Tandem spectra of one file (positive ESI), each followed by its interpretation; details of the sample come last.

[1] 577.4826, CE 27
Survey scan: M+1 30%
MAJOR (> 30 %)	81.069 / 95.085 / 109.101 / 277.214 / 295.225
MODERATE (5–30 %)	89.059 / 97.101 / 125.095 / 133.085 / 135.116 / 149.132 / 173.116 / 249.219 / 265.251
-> Ion formula probably C36H65O5+. (p = 0.88). Observed at 518 s.
Annotated peaks: 81.069 C6H9+ | 95.085 C7H11+ | 97.101 C7H13+ | 109.101 C8H13+ | 125.095 C8H13O+ | 135.116 C10H15+ | 149.132 C11H17+ | 173.116 C9H17O3+ | 249.219 C17H29O+ | 265.251 C18H33O+ | 277.214 C18H29O2+ | 295.225 C18H31O3+

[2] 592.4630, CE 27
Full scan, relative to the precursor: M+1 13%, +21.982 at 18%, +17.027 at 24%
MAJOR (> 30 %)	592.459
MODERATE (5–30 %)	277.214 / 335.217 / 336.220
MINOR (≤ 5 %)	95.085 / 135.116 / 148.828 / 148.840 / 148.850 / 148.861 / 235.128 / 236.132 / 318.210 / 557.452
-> Ion formula C34H64NaO6+; adduct and structure open. The selected precursor is its M+1 isotope peak. (p = 0.93). Observed at 517 s.

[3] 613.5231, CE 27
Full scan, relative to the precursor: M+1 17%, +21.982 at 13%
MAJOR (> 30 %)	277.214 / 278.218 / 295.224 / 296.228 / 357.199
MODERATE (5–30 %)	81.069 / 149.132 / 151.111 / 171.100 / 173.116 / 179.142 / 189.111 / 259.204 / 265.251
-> C36H70NO6+; most likely C36H66O6 as [M+NH4]+. No structure assigned. The selected precursor is its M+1 isotope peak. (p = 0.83). Observed at 519 s.

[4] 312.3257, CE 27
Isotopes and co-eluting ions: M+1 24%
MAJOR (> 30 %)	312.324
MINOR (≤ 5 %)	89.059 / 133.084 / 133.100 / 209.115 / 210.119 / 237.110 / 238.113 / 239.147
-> By mass alone: 89.059 C4H9O2+. Commonly read as 89.059 (polyethylene glycol unit), though other structures fit. No formula scored well. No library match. Observed at 515 s.

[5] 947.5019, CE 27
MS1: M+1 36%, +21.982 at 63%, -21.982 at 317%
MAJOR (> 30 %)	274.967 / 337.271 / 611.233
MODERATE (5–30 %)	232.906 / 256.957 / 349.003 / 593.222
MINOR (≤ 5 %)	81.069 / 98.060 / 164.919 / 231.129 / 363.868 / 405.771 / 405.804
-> Tentatively CCCCCC=CCC=CCCCCCCCC(=O)OCC(O)COP(=O)(O)OCC(O)COP(=O)(O)OCC(O)COC(=O)CCCCCCCC=CCC=CCCCCC or a related isomer (C45H82O15P2, [M+Na]+). (p = 0.65). Observed at 505 s.
Chance of each structure for C45H82O15P2 [M+Na]+: 0.65 CCCCCC=CCC=CCCCCCCCC(=O)OCC(O)COP(=O)(O)OCC(O)COP(=O)(O)OCC(O)COC(=O)CCCCCCCC=CCC=CCCCCC | 0.35 something else
Annotated peaks: 256.957 C3H8NaO8P2+ | 274.967 C3H10NaO9P2+ | 337.271 C21H37O3+

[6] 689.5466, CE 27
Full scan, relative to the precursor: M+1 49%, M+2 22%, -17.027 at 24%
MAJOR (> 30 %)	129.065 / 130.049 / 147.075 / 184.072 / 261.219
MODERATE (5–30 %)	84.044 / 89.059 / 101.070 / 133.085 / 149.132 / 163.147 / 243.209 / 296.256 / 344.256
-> By mass alone: 163.147 C12H19+, 149.132 C11H17+, 147.075 C5H11N2O3+, 130.049 C5H8NO3+, 129.065 C5H9N2O2+, 101.070 C4H9N2O+, 89.059 C4H9O2+, 84.044 C4H6NO+. Commonly read as 84.044 (glutamate or glutamine fragment), though other structures fit. No formula scored well. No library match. Observed at 520 s.

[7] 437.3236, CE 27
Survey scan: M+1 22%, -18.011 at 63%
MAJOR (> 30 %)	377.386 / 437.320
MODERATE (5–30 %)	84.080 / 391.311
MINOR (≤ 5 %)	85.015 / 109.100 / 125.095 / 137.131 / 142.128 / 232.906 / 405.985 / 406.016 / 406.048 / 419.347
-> By mass alone: 137.131 C10H17+, 125.095 C8H13O+, 109.100 C8H13+, 84.080 C5H10N+. Commonly read as 84.080 (lysine or pipecolate immonium), though other structures fit. No formula scored well. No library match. Observed at 508 s.

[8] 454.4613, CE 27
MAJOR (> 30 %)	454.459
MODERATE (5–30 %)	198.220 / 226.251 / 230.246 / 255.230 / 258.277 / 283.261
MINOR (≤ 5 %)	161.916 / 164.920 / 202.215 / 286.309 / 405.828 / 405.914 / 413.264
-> Ion formula probably C29H60NO2+. (p = 0.76) The spectrum may be mixed. Observed at 506 s.
Annotated peaks: 198.220 C13H28N+ | 202.215 C12H28NO+ | 226.251 C15H32N+ | 230.246 C14H32NO+ | 255.230 C16H31O2+ (loss of C13H29N) | 258.277 C16H36NO+ (loss of C13H24O) | 283.261 C18H35O2+ (loss of C11H25N) | 286.309 C18H40NO+ (loss of C11H20O) | 454.459 C29H60NO2+ (precursor)

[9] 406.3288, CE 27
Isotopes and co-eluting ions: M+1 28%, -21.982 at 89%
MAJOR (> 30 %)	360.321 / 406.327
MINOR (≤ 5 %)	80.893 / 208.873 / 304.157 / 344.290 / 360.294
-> Ion formula probably C23H45NNaO3+. (p = 0.82). Observed at 512 s.
Chance of each structure for C23H45NO3 [M+Na]+: 0.26 Serinolamide A, CCCCCCCCCCCCCC=CCCC(=O)N(C)C(CO)COC | 0.03 11-(dodecanoylamino)undecanoic acid, CCCCCCCCCCCC(=O)NCCCCCCCCCCC(=O)O | 0.71 something else
Annotated peaks: 360.321 C22H43NNaO+ (loss of CH2O2) | 406.327 C23H45NNaO3+ (precursor)

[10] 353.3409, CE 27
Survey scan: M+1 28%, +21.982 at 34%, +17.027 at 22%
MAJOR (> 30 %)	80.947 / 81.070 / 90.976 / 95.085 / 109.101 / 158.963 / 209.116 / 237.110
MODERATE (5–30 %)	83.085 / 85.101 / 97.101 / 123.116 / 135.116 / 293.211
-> C23H45O2+; most likely C23H44O2 as [M+H]+. No structure assigned. Much of the strong signal is not assigned to this ion. Observed at 504 s.

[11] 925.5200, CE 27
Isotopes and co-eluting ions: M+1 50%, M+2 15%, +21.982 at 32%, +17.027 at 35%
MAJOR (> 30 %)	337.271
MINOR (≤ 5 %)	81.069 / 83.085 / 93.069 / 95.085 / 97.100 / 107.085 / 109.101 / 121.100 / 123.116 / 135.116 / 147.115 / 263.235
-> Likely DLCL 36:4, CCCCCC=CC=CCCCCCCCCC(=O)OCC(O)COP(=O)(O)OCC(O)COP(=O)(O)OCC(O)COC(=O)CCCCCCCCC=CC=CCCCCC or a close isomer (C45H82O15P2, [M+H]+). Class: Glycerophospholipids. (p = 0.74). Observed at 505 s.
Chance of each structure for C45H82O15P2 [M+H]+: 0.40 DLCL 36:4, CCCCCC=CC=CCCCCCCCCC(=O)OCC(O)COP(=O)(O)OCC(O)COP(=O)(O)OCC(O)COC(=O)CCCCCCCCC=CC=CCCCCC | 0.60 something else
Annotated peaks: 81.069 C6H9+ | 95.085 C7H11+ | 337.271 C21H37O3+

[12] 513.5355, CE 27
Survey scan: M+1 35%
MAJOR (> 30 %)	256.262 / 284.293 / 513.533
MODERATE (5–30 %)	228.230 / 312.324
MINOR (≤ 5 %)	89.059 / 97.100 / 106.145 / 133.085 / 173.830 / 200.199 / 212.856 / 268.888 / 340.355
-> Tentative formulas, best first: C32H69N2O2+ (score 0.81, explains 81%). If right, neutral C32H68N2O2, [M+H]+. Assuming C32H69N2O2+: peaks explained: 312.324 C20H42NO+, 284.293 C18H38NO+, 256.262 C16H34NO+, 228.230 C14H30NO+. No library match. Observed at 509 s.

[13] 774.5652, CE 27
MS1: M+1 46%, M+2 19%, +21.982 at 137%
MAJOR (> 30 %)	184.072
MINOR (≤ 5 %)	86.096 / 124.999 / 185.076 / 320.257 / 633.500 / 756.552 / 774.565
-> C42H81NO9P+; most likely C42H80NO9P as [M+H]+. No structure assigned. Class: Glycerophospholipids. (p = 0.85). Observed at 508 s.
Annotated peaks: 184.072 C5H15NO4P+ | 774.565 C42H81NO9P+ (precursor)

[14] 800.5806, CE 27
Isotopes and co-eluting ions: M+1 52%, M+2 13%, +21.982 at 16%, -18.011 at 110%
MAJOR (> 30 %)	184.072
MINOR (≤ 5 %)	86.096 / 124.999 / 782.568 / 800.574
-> Ion formula probably C44H83NO9P+. Class: Glycerophospholipids. (p = 0.88). Observed at 506 s.
Annotated peaks: 184.072 C5H15NO4P+ | 800.574 C44H83NO9P+ (precursor)

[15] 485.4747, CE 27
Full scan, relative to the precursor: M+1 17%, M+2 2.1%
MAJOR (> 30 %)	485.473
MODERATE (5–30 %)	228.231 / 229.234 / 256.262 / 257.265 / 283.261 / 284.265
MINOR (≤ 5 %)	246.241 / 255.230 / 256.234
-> Ion formula probably C30H62NO3+. The selected precursor is its M+1 isotope peak. Observed at 518 s.

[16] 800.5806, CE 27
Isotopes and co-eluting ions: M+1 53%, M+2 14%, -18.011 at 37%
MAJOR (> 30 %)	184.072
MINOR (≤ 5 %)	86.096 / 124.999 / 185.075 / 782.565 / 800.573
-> Ion formula probably C44H83NO9P+. Class: Glycerophospholipids. (p = 0.88). Observed at 518 s.
Annotated peaks: 184.072 C5H15NO4P+ | 800.573 C44H83NO9P+ (precursor)

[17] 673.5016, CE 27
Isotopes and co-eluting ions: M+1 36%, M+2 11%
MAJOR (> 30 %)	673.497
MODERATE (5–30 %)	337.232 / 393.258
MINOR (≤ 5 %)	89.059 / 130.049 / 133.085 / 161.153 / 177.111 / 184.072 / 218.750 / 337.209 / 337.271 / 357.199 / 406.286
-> C39H70NaO7+; most likely C39H70O7 as [M+Na]+. No structure assigned. (p = 0.76). Observed at 513 s.
Annotated peaks: 337.232 C18H34NaO4+ | 393.258 C21H38NaO5+ | 673.497 C39H70NaO7+ (precursor)

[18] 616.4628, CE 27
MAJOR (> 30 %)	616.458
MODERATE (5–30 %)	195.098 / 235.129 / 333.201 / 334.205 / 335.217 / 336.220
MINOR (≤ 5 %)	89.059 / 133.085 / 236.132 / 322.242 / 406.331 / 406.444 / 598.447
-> C36H64NaO6+; most likely C36H64O6 as [M+Na]+. No structure assigned. Class: Fatty Acyls. The selected precursor is its M+1 isotope peak. (p = 0.89). Observed at 516 s.

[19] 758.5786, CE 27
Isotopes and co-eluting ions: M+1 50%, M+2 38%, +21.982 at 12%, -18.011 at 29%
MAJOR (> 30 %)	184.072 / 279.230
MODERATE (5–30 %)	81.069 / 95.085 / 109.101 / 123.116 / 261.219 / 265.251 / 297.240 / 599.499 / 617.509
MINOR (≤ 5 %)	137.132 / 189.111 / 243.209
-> By mass alone: 123.116 C9H15+, 109.101 C8H13+, 95.085 C7H11+, 81.069 C6H9+. No formula scored well. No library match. Observed at 514 s.

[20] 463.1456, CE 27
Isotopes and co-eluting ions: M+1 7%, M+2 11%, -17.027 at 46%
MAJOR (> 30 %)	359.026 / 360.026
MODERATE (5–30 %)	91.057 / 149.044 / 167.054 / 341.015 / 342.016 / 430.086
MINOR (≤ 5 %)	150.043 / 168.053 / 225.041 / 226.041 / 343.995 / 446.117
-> Reads as siloxane background ion. (p = 0.95). Observed at 507 s.

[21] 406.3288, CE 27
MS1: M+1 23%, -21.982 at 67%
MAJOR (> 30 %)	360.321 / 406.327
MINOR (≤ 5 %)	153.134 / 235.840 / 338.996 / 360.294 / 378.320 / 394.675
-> Ion formula probably C23H45NNaO3+. (p = 0.71). Observed at 519 s.
Chance of each structure for C23H45NO3 [M+Na]+: 0.17 Serinolamide A, CCCCCCCCCCCCCC=CCCC(=O)N(C)C(CO)COC | 0.03 11-(dodecanoylamino)undecanoic acid, CCCCCCCCCCCC(=O)NCCCCCCCCCCC(=O)O | 0.80 something else
Annotated peaks: 360.321 C22H43NNaO+ (loss of CH2O2) | 406.327 C23H45NNaO3+ (precursor)

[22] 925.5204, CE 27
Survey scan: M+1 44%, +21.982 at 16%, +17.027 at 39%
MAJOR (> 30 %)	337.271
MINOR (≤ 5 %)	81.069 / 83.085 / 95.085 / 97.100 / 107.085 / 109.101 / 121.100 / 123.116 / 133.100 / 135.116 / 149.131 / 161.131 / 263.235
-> Likely DLCL 36:4, CCCCCC=CC=CCCCCCCCCC(=O)OCC(O)COP(=O)(O)OCC(O)COP(=O)(O)OCC(O)COC(=O)CCCCCCCCC=CC=CCCCCC or a close isomer (C45H82O15P2, [M+H]+). Class: Glycerophospholipids. (p = 0.74). Observed at 518 s.
Chance of each structure for C45H82O15P2 [M+H]+: 0.40 DLCL 36:4, CCCCCC=CC=CCCCCCCCCC(=O)OCC(O)COP(=O)(O)OCC(O)COP(=O)(O)OCC(O)COC(=O)CCCCCCCCC=CC=CCCCCC | 0.60 something else
Annotated peaks: 95.085 C7H11+ | 337.271 C21H37O3+

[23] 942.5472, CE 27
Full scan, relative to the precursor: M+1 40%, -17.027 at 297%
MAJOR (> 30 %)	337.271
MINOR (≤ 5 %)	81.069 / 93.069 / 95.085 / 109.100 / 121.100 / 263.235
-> Ion formula probably C45H86NO15P2+. Another ion of the same compound would help confirm this. (p = 0.89). Observed at 509 s.
Annotated peaks: 337.271 C21H37O3+

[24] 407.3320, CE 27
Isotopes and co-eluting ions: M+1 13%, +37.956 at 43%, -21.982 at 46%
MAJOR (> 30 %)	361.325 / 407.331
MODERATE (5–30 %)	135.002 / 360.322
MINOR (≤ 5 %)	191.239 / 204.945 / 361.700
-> Ion formula C23H45NNaO3+; adduct and structure open. The selected precursor is its M+1 isotope peak. Observed at 504 s.

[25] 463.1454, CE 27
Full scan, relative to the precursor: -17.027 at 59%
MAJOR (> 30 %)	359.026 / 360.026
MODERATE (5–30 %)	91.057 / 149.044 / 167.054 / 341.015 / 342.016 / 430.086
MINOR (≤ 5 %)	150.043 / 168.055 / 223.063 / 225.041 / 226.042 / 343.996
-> Reads as siloxane background ion. This scan alone may not settle the call. (p = 0.93). Observed at 517 s.

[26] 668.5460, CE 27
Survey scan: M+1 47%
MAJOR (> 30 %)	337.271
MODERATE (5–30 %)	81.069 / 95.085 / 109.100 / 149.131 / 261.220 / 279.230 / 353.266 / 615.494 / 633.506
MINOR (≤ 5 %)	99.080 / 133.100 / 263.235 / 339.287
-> Ion formula probably C39H74NO7+. Observed at 515 s.
Annotated peaks: 81.069 C6H9+ | 95.085 C7H11+ | 99.080 C6H11O+ | 109.100 C8H13+ | 133.100 C10H13+ | 149.131 C11H17+ | 261.220 C18H29O+ | 263.235 C18H31O+ | 279.230 C18H31O2+ | 337.271 C21H37O3+ | 339.287 C21H39O3+ | 353.266 C21H37O4+ | 615.494 C39H67O5+ (loss of 2 H2O + NH3) | 633.506 C39H69O6+ (loss of H2O + NH3)

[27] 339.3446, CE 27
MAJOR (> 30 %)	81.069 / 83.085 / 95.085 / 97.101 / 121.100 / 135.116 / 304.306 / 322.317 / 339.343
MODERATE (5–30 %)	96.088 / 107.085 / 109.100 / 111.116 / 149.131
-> A weak lead: FA 22:1 amide, C22H43NO, [M+H]+. The selected precursor is its M+1 isotope peak. (p = 0.89). Observed at 506 s.

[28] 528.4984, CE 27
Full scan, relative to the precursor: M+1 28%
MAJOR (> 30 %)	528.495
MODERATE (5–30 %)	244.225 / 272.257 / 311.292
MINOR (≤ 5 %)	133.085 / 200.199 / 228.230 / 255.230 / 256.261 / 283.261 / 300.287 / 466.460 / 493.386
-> Ion formula probably C32H66NO4+. The call may need more than this one scan. (p = 0.82). Observed at 511 s.
Annotated peaks: 200.199 C12H26NO+ | 244.225 C14H30NO2+ | 255.230 C16H31O2+ | 272.257 C16H34NO2+ | 283.261 C18H35O2+ | 300.287 C18H38NO2+ | 311.292 C20H39O2+ | 466.460 C30H60NO2+ (loss of C2H6O2) | 528.495 C32H66NO4+ (precursor)

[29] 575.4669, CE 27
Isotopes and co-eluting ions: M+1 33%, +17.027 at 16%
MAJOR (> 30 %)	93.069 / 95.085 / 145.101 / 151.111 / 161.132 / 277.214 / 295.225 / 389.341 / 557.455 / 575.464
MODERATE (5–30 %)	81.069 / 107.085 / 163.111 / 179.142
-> Ion formula probably C36H63O5+. This scan alone may not settle the call. (p = 0.76). Observed at 504 s.
Annotated peaks: 81.069 C6H9+ | 93.069 C7H9+ | 95.085 C7H11+ | 107.085 C8H11+ | 145.101 C11H13+ | 151.111 C10H15O+ | 161.132 C12H17+ | 163.111 C11H15O+ | 179.142 C12H19O+ | 277.214 C18H29O2+ | 295.225 C18H31O3+ | 389.341 C26H45O2+ (loss of C10H18O3) | 557.455 C36H61O4+ (loss of H2O) | 575.464 C36H63O5+ (precursor)

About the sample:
Sample origin: Helicoverpa armigera
Instrument: Thermo Fusion Tribrid Orbitrap
Sample: method: positive mode; time: late response (48 h); material: whole larvae; medium: artificial diet; treatment: artificial diet (control); chromatography: Reversed phase; ACQUITY UPLC HSS T3 (100 x 2.1mm,1.8um)
Study: Metabolic and Lipidomic Trade-offs in Helicoverpa armigera: Dynamics Under Plant Protease Inhibitor-Induced Stress
